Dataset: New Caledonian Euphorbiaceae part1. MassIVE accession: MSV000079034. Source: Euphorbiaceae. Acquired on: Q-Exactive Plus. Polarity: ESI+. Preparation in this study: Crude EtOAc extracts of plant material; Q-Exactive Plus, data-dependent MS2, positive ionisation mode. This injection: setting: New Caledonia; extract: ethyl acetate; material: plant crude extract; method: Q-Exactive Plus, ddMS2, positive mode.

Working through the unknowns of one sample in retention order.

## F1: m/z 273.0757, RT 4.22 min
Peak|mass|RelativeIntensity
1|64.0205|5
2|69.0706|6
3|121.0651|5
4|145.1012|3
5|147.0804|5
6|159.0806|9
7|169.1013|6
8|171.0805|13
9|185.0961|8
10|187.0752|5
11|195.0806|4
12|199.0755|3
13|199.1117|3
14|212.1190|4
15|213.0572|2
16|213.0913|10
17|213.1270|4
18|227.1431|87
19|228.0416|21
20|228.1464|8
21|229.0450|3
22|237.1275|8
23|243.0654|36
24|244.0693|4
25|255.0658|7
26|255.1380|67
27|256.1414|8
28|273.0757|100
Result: Fragments with one fitting formula: 169.1013 C13H13+, 121.0651 C8H9O+, 69.0706 C5H9+. Formula: undetermined. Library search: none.

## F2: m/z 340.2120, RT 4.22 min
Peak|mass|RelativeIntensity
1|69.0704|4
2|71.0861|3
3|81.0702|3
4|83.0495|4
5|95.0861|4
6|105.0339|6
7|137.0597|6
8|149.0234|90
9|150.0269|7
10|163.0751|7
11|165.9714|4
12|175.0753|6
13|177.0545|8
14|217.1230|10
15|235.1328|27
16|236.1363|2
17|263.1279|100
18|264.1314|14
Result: Formula: undetermined. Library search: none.

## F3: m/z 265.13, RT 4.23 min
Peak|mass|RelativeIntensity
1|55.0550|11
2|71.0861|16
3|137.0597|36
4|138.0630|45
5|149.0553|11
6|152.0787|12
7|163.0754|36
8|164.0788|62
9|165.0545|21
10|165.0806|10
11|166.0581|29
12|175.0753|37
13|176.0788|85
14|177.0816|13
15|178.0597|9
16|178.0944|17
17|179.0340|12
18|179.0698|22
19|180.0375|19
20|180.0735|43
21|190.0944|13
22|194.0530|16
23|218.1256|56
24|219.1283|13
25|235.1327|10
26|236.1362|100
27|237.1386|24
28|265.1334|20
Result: Fragments with one fitting formula: 71.0861 C5H11+, 55.0550 C4H7+. Formula: undetermined. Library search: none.

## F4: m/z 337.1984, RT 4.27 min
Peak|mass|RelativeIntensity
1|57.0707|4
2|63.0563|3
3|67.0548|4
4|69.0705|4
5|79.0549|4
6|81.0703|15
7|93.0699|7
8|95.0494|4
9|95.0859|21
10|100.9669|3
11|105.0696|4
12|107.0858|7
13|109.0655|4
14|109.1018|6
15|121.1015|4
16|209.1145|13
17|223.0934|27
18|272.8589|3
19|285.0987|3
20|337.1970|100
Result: Fragments with one fitting formula: 109.1018 C8H13+, 109.0655 C7H9O+, 107.0858 C8H11+, 105.0696 C8H9+, 95.0859 C7H11+, 95.0494 C6H7O+, 93.0699 C7H9+, 81.0703 C6H9+, 79.0549 C6H7+, 69.0705 C5H9+, 67.0548 C5H7+, 57.0707 C4H9+. Formula: undetermined. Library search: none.

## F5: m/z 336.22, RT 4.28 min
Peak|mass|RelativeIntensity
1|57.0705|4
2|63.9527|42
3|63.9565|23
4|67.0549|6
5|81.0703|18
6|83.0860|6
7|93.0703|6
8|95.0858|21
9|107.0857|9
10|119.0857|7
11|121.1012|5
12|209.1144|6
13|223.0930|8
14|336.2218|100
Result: Fragments with one fitting formula: 119.0857 C9H11+, 107.0857 C8H11+, 95.0858 C7H11+, 93.0703 C7H9+, 83.0860 C6H11+, 81.0703 C6H9+, 67.0549 C5H7+, 57.0705 C4H9+. Formula: undetermined. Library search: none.

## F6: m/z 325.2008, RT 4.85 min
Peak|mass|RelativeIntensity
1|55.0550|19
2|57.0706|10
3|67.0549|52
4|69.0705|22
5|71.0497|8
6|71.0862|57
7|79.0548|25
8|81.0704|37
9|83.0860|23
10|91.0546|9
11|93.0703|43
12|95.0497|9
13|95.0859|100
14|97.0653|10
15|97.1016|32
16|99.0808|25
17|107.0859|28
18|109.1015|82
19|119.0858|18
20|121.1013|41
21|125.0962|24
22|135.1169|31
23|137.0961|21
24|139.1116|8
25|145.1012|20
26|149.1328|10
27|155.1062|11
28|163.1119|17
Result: Fragments with one fitting formula: 149.1328 C11H17+, 145.1012 C11H13+, 135.1169 C10H15+, 125.0962 C8H13O+, 119.0858 C9H11+, 109.1015 C8H13+, 107.0859 C8H11+, 99.0808 C6H11O+, 97.1016 C7H13+, 97.0653 C6H9O+, 95.0859 C7H11+, 95.0497 C6H7O+, 93.0703 C7H9+, 91.0546 C7H7+, 83.0860 C6H11+, 81.0704 C6H9+, 79.0548 C6H7+, 71.0862 C5H11+, 71.0497 C4H7O+, 69.0705 C5H9+, 67.0549 C5H7+, 57.0706 C4H9+, 55.0550 C4H7+. Formula: undetermined. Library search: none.

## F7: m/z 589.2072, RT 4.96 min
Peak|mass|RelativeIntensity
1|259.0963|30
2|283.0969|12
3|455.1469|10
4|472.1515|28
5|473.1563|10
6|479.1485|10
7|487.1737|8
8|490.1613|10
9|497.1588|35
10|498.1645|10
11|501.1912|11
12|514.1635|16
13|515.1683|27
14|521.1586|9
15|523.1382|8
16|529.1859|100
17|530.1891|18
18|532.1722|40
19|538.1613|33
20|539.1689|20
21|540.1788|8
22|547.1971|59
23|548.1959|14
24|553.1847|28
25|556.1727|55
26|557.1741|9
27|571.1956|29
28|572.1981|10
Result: Formula: undetermined. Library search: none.

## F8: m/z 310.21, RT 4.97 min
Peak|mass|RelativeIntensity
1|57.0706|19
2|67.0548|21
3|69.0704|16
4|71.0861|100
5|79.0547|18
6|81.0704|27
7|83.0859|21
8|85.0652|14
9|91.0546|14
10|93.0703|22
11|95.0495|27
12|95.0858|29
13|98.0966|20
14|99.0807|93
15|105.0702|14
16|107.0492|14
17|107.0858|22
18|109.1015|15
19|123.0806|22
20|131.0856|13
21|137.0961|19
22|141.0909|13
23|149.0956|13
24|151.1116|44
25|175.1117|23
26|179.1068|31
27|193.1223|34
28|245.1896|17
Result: Fragments with one fitting formula: 109.1015 C8H13+, 107.0858 C8H11+, 105.0702 C8H9+, 99.0807 C6H11O+, 98.0966 C6H12N+, 95.0858 C7H11+, 95.0495 C6H7O+, 93.0703 C7H9+, 91.0546 C7H7+, 85.0652 C5H9O+, 83.0859 C6H11+, 81.0704 C6H9+, 79.0547 C6H7+, 71.0861 C5H11+, 69.0704 C5H9+, 67.0548 C5H7+, 57.0706 C4H9+. Formula: undetermined. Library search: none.

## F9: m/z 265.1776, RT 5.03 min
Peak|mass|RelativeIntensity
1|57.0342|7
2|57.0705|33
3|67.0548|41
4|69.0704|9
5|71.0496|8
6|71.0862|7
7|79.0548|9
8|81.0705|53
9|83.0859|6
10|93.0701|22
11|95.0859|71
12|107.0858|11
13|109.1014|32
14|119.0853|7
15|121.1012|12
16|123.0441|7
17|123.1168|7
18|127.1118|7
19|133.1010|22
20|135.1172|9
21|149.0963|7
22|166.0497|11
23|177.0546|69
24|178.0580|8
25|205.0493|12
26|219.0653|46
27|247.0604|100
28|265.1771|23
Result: Fragments with one fitting formula: 123.1168 C9H15+, 109.1014 C8H13+, 95.0859 C7H11+, 83.0859 C6H11+, 81.0705 C6H9+, 71.0862 C5H11+, 71.0496 C4H7O+, 69.0704 C5H9+, 67.0548 C5H7+, 57.0705 C4H9+, 57.0342 C3H5O+. Formula: undetermined. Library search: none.

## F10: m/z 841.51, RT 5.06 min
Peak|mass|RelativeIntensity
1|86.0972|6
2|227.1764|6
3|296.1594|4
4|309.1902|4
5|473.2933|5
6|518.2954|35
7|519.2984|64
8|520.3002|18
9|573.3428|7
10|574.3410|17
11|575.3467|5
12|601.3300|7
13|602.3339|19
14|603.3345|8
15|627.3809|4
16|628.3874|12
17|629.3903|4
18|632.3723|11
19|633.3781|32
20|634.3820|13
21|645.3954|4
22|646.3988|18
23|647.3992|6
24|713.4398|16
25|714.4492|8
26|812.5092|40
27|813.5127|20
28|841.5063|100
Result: Fragments with one fitting formula: 86.0972 C5H12N+. Formula: undetermined. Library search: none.

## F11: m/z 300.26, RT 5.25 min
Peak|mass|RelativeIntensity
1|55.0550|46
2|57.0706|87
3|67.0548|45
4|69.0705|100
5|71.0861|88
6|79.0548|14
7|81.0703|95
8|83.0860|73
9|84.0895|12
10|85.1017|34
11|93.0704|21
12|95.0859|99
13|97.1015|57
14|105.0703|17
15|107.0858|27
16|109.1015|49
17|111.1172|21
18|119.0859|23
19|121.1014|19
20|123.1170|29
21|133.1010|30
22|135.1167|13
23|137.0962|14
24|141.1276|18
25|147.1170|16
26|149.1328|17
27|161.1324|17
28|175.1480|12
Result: Tentative composition C18H35O3+. The selected precursor is its M+1 isotope peak.

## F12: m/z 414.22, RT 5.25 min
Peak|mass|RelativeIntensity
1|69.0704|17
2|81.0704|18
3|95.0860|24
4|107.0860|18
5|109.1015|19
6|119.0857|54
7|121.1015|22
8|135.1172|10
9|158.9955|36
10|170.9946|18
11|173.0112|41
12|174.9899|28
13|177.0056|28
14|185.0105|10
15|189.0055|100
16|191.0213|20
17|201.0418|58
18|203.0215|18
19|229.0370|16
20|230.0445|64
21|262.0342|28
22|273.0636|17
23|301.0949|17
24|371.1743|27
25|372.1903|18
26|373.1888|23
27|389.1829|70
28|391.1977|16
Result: Fragments with one fitting formula: 135.1172 C10H15+, 119.0857 C9H11+, 109.1015 C8H13+, 107.0860 C8H11+, 95.0860 C7H11+, 81.0704 C6H9+, 69.0704 C5H9+. Formula: undetermined. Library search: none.

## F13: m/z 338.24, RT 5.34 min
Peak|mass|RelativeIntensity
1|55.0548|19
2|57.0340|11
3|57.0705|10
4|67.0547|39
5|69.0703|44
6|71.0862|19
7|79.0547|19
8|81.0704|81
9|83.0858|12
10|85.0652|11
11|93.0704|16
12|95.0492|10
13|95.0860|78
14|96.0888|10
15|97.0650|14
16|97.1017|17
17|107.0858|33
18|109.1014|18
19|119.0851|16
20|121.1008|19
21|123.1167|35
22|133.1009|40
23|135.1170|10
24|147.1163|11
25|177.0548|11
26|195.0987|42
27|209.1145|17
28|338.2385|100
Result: Tentative composition C20H33O4+. The selected precursor is its M+1 isotope peak.

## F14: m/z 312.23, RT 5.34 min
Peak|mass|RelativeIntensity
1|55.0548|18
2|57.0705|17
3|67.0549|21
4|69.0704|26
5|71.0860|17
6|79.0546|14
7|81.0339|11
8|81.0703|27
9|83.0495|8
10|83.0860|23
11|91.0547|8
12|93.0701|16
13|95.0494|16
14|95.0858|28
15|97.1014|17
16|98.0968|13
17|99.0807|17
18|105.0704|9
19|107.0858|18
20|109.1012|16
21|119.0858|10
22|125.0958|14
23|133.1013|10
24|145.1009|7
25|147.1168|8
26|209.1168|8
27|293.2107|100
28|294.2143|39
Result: Fragments with one fitting formula: 147.1168 C11H15+, 145.1009 C11H13+, 133.1013 C10H13+, 119.0858 C9H11+, 109.1012 C8H13+, 107.0858 C8H11+, 105.0704 C8H9+, 99.0807 C6H11O+, 98.0968 C6H12N+, 97.1014 C7H13+, 95.0858 C7H11+, 95.0494 C6H7O+, 93.0701 C7H9+, 91.0547 C7H7+, 83.0860 C6H11+, 83.0495 C5H7O+, 81.0703 C6H9+, 81.0339 C5H5O+, 79.0546 C6H7+, 71.0860 C5H11+, 69.0704 C5H9+, 67.0549 C5H7+, 57.0705 C4H9+, 55.0548 C4H7+. Formula: undetermined. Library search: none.

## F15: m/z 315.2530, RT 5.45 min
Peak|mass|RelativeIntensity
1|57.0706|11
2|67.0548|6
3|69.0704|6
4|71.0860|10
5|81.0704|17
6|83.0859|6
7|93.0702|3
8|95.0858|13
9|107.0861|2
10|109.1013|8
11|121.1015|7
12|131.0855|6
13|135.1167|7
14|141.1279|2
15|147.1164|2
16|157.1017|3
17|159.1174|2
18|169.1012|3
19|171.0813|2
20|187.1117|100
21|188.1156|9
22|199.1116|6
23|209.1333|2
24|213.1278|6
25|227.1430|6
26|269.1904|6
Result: Fragments with one fitting formula: 109.1013 C8H13+, 95.0858 C7H11+, 83.0859 C6H11+, 81.0704 C6H9+, 71.0860 C5H11+, 69.0704 C5H9+, 67.0548 C5H7+, 57.0706 C4H9+. Formula: undetermined. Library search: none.
